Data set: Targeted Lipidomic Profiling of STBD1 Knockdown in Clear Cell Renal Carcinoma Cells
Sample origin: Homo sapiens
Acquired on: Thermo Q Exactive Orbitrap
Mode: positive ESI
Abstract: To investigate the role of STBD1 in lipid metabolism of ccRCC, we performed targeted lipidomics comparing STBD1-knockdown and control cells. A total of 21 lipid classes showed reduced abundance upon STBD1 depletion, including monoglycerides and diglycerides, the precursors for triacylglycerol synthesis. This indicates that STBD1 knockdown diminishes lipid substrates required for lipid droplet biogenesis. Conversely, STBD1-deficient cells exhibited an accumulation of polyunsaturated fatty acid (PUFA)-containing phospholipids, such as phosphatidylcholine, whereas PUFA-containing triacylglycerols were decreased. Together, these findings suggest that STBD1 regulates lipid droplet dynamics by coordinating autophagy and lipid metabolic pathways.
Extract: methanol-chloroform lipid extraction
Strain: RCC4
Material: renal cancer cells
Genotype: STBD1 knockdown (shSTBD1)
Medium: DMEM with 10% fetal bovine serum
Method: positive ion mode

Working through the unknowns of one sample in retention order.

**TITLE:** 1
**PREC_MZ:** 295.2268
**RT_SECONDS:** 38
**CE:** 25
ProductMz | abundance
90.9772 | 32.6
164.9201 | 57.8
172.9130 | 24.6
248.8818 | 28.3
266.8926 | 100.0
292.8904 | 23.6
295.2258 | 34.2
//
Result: Ion formula probably C18H31O3+. A better scan would help confirm this. Much of the strong signal is not assigned to this ion. The spectrum may be mixed.

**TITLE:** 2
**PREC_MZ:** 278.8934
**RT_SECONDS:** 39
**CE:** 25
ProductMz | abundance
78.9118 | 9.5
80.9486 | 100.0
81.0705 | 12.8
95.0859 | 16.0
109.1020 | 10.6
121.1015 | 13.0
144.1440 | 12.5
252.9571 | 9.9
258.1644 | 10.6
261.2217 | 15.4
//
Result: Reads as inorganic or metal-containing ion. A better scan would help confirm this. Confidence 0.78. The spectrum may be mixed.

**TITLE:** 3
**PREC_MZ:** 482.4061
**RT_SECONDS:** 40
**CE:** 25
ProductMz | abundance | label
89.0605 | 100.0 | 
133.0861 | 99.5 | 
178.9489 | 34.7 | 
283.1765 | 87.2 | C12H27O7+ (C13H29N lost)
296.9131 | 45.7 | 
//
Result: C25H56NO7+; most likely C25H52O7 as [M+NH4]+. No structure assigned. Class: Organooxygen compounds. A better scan would help confirm this. Confidence 0.91.
Ranked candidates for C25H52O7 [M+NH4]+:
  CCCCCCCCCCCCCOCCOCCOCCOCCOCCOCCO, p=0.23
  CCCCCCCCCCCC(C)OCCOCCOCCOCCOCCOCCO (in silico), p=0.05
  something else, p=0.72

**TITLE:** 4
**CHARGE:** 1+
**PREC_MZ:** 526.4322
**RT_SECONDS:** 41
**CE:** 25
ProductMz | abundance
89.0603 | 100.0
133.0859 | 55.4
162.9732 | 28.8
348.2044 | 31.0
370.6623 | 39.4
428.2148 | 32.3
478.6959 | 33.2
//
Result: Ion formula probably C27H60NO8+. A better scan would help confirm this.

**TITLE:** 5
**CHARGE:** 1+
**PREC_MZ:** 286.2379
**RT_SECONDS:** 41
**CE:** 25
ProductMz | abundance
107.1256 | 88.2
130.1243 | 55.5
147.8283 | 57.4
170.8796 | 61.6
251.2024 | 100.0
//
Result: The ion is C16H32NO3+.

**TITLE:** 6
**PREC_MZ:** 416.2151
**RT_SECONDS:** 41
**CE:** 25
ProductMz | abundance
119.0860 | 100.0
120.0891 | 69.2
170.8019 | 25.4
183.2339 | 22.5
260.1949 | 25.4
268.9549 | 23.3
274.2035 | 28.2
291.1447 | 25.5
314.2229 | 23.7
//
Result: The ion is C24H31O6+. The selected precursor is its M+1 isotope peak.

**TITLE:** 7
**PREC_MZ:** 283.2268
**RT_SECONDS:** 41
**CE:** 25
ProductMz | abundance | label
83.0868 | 28.5 | C6H11+
86.8787 | 24.0 | 
89.0604 | 100.0 | 
95.0859 | 27.6 | C7H11+ (C10H20O3 lost)
97.1016 | 29.5 | C7H13+ (C10H18O3 lost)
133.0866 | 38.9 | 
265.2168 | 81.9 | C17H29O2+ (H2O lost)
//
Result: C17H31O3+; most likely C17H30O3 as [M+H]+. No structure assigned. Confidence 0.75. The spectrum may be mixed.

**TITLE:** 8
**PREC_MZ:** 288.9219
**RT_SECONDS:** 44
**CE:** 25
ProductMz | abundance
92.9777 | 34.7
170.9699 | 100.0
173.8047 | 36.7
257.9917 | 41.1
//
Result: Reads as inorganic or metal-containing ion. Confidence 0.65.
